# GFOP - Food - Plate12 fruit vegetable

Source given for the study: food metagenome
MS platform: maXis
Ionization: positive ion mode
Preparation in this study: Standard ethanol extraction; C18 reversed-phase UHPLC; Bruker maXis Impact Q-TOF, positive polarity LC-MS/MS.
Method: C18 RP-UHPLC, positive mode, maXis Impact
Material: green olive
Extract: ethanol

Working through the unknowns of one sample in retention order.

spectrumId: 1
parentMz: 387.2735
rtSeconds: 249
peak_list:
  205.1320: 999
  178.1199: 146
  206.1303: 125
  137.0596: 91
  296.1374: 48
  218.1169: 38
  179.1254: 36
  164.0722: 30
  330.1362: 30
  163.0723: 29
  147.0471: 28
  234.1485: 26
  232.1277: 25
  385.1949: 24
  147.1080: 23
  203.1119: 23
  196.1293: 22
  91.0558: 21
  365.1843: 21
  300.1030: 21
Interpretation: Best ion formula, uncertain: C20H36N4NaO2+. This scan alone may not settle the call.

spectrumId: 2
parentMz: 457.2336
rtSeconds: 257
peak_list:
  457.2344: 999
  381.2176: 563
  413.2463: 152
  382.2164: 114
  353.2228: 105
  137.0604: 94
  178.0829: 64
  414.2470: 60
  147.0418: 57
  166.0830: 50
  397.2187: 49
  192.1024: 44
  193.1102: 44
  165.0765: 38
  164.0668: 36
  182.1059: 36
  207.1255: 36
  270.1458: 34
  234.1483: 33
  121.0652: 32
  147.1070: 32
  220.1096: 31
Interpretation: Best ion formula, uncertain: C25H33N2O6+.
Peak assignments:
- 457.2344 precursor
- 381.2176 C23H29N2O3+ (C2H4O3 lost)
- 353.2228 C22H29N2O2+
- 234.1483 C14H20NO2+
- 192.1024 C11H14NO2+
- 165.0765 C6H13O5+
- 137.0604 C8H9O2+
- 121.0652 C8H9O+

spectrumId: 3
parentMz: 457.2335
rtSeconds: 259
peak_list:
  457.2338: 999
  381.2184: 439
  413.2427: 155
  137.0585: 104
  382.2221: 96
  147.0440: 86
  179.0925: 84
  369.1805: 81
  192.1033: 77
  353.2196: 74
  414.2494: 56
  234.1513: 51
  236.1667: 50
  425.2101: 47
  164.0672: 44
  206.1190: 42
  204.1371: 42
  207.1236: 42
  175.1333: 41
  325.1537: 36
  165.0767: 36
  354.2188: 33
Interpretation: Best ion formula, uncertain: C25H33N2O6+.
Peak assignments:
- 457.2338 precursor
- 413.2427 C24H33N2O4+ (CO2 lost)
- 381.2184 C23H29N2O3+ (C2H4O3 lost)
- 369.1805 C21H25N2O4+ (C4H8O2 lost)
- 325.1537 C19H21N2O3+
- 204.1371 C13H18NO+
- 175.1333 C9H19O3+
- 147.0440 C9H7O2+

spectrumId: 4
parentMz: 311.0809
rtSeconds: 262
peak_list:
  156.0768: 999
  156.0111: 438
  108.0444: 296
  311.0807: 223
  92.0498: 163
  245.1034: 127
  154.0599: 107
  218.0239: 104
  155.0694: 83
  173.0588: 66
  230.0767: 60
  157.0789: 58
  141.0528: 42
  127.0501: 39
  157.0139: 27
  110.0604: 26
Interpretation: Likely Sulfadimethoxine, COc1cc(NS(=O)(=O)c2ccc(N)cc2)nc(OC)n1 (C12H14N4O4S, [M+H]+). Likely class: Benzene and substituted derivatives.
Chance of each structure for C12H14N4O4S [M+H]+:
- 0.79 Sulfadimethoxine, COc1cc(NS(=O)(=O)c2ccc(N)cc2)nc(OC)n1
- 0.09 sulphamoprine, COc1cc(OC)nc(NS(=O)(=O)c2ccc(N)cc2)n1
- 0.05 Sulfadoxine, COc1ncnc(NS(=O)(=O)c2ccc(N)cc2)c1OC
- 0.07 none of these
Peak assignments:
- 311.0807 precursor
- 245.1034 C12H13N4O2+ (H2O2S lost)
- 156.0768 C6H10N3O2+ from *Nc1cc(OC)nc(OC)n1
- 156.0111 C6H6NO2S+ from *S(=O)(=O)c1ccc(N)cc1
- 155.0694 C8H11O3+
- 108.0444 C6H6NO+
- 92.0498 C6H6N+ from *c1ccc(N)cc1

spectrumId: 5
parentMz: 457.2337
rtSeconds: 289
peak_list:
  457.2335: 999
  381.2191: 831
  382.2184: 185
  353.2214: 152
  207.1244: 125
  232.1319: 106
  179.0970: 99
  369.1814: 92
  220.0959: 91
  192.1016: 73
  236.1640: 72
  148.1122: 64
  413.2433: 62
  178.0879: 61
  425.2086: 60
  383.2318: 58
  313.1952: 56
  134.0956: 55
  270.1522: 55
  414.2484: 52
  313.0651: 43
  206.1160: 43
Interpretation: Best ion formula, uncertain: C25H33N2O6+.

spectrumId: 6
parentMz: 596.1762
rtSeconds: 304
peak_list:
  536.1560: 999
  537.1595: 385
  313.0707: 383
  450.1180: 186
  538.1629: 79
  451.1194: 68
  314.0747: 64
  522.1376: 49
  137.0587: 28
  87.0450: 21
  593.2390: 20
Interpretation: Precursor loses C2H4O2 to 536.1560, C6H10O4 to 450.1180.

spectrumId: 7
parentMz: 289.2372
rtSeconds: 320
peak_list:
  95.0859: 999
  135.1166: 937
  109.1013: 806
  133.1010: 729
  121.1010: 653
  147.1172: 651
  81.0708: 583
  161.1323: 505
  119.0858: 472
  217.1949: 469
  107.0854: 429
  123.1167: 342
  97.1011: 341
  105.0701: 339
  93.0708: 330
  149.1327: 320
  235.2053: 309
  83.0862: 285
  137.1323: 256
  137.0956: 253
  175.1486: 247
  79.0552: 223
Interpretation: Likely formula C16H32O4 ([M+H]+, ion C16H33O4+).
Chance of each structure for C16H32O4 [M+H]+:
- 0.06 9,16-dihydroxy-palmitic acid, O=C(O)CCCCCCCC(O)CCCCCCCO
- 0.05 10,16-dihydroxyhexadecanoic acid, O=C(O)CCCCCCCCC(O)CCCCCCO
- 0.04 8,16-dihydroxyhexadecanoic acid, O=C(O)CCCCCCC(O)CCCCCCCCO
- 0.85 none of these
Peak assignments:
- 235.2053 C16H27O+ (3 H2O lost)
- 217.1949 C16H25+ (H8O4 lost)
- 175.1486 C13H19+
- 149.1327 C11H17+
- 147.1172 C11H15+
- 137.1323 C10H17+
- 137.0956 C9H13O+
- 135.1166 C10H15+
- 133.1010 C10H13+
- 123.1167 C9H15+
- 121.1010 C9H13+
- 119.0858 C9H11+
- 109.1013 C8H13+
- 107.0854 C8H11+
- 105.0701 C8H9+
- 97.1011 C7H13+
- 95.0859 C7H11+
- 83.0862 C6H11+

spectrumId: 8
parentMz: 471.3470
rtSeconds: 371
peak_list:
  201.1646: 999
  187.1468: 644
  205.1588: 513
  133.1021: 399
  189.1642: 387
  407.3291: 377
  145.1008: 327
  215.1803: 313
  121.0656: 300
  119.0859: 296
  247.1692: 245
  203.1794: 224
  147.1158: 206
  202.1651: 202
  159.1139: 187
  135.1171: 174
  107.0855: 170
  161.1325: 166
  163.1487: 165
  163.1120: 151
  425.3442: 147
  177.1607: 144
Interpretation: The ion is C30H47O4+. Likely class: Prenol lipids.
Chance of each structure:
- 0.30 euscaphic acid, CC1CCC2(C(=O)O)CCC3(C)C(=CCC4C5(C)CC(O)C(O)C(C)(C)C5CCC43C)C2C1(C)O as [M+H-H2O]+
- 0.04 Goreishic acid I, CC1=C2C3=CCC4C5(C)CC(O)C(O)C(C)(C)C5CCC4(C)C3(C)CCC2(C(=O)O)CCC1C as [M+H]+
- 0.03 3-Oxopomolic acid, CC1CCC2(C(=O)O)CCC3(C)C(=CCC4C5(C)CCC(=O)C(C)(C)C5CCC43C)C2C1(C)O as [M+H]+
- 0.63 none of these
Peak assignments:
- 407.3291 C29H43O+ (CH2O2 + H2O lost)
- 247.1692 C16H23O2+
- 205.1588 C14H21O+
- 203.1794 C15H23+
- 189.1642 C14H21+
- 163.1487 C12H19+
- 163.1120 C11H15O+
- 161.1325 C12H17+
- 147.1158 C11H15+
- 145.1008 C11H13+
- 135.1171 C10H15+
- 121.0656 C8H9O+
- 119.0859 C9H11+
- 107.0855 C8H11+

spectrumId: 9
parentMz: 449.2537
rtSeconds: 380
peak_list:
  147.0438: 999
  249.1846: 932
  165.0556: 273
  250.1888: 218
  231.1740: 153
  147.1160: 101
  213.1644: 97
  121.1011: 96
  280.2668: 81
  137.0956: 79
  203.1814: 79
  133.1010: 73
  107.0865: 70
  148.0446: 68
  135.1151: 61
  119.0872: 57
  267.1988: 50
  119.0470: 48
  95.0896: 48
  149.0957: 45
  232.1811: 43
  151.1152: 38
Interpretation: Best ion formula, uncertain: C25H37O7+.
Peak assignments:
- 249.1846 C16H25O2+
- 231.1740 C16H23O+
- 213.1644 C16H21+
- 149.0957 C10H13O+
- 147.1160 C11H15+
- 147.0438 C9H7O2+
- 137.0956 C9H13O+
- 133.1010 C10H13+
- 121.1011 C9H13+

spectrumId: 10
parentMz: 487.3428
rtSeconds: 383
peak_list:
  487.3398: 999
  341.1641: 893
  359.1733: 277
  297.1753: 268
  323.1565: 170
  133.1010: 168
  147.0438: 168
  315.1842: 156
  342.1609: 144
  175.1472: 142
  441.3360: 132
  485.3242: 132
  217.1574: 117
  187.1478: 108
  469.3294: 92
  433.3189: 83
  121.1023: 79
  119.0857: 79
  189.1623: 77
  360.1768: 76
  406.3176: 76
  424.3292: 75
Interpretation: The ion is C30H47O5+.

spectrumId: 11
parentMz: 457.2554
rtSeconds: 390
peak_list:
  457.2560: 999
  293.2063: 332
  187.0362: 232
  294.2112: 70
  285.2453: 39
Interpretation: The ion is C25H38NaO6+. This scan alone may not settle the call.

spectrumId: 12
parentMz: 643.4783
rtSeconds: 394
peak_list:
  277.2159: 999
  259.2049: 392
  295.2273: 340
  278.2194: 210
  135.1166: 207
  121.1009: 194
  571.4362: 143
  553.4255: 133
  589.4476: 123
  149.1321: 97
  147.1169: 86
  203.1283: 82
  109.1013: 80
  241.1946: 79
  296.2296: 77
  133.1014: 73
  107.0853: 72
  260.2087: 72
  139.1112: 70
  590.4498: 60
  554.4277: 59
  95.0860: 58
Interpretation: Likely formula C36H66O9 ([M+H]+, ion C36H67O9+).
Peak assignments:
- 589.4476 C36H61O6+ (3 H2O lost)
- 571.4362 C36H59O5+ (H8O4 lost)
- 553.4255 C36H57O4+ (H10O5 lost)
- 295.2273 C18H31O3+
- 277.2159 C18H29O2+
- 259.2049 C18H27O+
- 241.1946 C18H25+
- 203.1283 C10H19O4+
- 149.1321 C11H17+
- 147.1169 C11H15+
- 139.1112 C9H15O+
- 135.1166 C10H15+
- 133.1014 C10H13+
- 121.1009 C9H13+
- 109.1013 C8H13+
- 107.0853 C8H11+
- 95.0860 C7H11+

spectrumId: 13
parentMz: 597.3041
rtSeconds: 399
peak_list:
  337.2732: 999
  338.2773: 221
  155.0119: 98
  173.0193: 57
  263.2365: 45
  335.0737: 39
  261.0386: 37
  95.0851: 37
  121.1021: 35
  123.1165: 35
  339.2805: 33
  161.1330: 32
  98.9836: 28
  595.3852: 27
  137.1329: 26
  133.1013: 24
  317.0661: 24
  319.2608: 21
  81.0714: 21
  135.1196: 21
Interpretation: A weak lead: LPI 18:2, C27H49O12P, [M+H]+.
Peak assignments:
- 337.2732 C21H37O3+
- 263.2365 C18H31O+

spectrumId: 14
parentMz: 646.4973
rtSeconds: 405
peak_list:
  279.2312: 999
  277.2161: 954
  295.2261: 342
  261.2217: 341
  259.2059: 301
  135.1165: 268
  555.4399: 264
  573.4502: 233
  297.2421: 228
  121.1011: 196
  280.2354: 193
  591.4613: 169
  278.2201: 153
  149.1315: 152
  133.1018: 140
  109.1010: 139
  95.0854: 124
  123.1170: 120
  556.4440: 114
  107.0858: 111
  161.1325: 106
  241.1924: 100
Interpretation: Fragments with one fitting formula: 161.1325 C12H17+, 135.1165 C10H15+, 133.1018 C10H13+, 123.1170 C9H15+, 121.1011 C9H13+, 109.1010 C8H13+, 107.0858 C8H11+, 95.0854 C7H11+.

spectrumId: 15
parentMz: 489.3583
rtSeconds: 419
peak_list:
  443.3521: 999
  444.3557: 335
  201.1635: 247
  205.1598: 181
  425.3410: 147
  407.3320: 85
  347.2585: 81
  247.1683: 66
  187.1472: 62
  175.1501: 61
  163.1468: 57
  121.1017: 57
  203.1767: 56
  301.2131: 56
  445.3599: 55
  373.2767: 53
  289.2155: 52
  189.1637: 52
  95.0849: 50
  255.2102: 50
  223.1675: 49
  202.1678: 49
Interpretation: Tentatively Asiatic Acid, CC1CCC2(C(=O)O)CCC3(C)C(=CCC4C5(C)CC(O)C(O)C(C)(CO)C5CCC43C)C2C1C or a related isomer (C30H48O5, [M+H]+). Likely class: Prenol lipids.
Chance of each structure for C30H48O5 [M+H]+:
- 0.27 Asiatic Acid, CC1CCC2(C(=O)O)CCC3(C)C(=CCC4C5(C)CC(O)C(O)C(C)(CO)C5CCC43C)C2C1C
- 0.22 bayogenin, CC1(C)CCC2(C(=O)O)CCC3(C)C(=CCC4C5(C)CC(O)C(O)C(C)(CO)C5CCC43C)C2C1
- 0.17 euscaphic acid, CC1CCC2(C(=O)O)CCC3(C)C(=CCC4C5(C)CC(O)C(O)C(C)(C)C5CCC43C)C2C1(C)O
- 0.04 CC1C(O)CC2(C(=O)O)CCC3(C)C(=CCC4C5(C)CC(O)C(O)C(C)(C)C5CCC43C)C2C1C
- 0.30 none of these
Peak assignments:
- 443.3521 C29H47O3+ (CH2O2 lost)
- 425.3410 C29H45O2+ (CH2O2 + H2O lost)
- 407.3320 C29H43O+ (CH6O4 lost)
- 347.2585 C22H35O3+
- 289.2155 C19H29O2+
- 255.2102 C19H27+
- 247.1683 C16H23O2+
- 201.1635 C15H21+
- 189.1637 C14H21+
- 187.1472 C14H19+
- 121.1017 C9H13+
- 95.0849 C7H11+
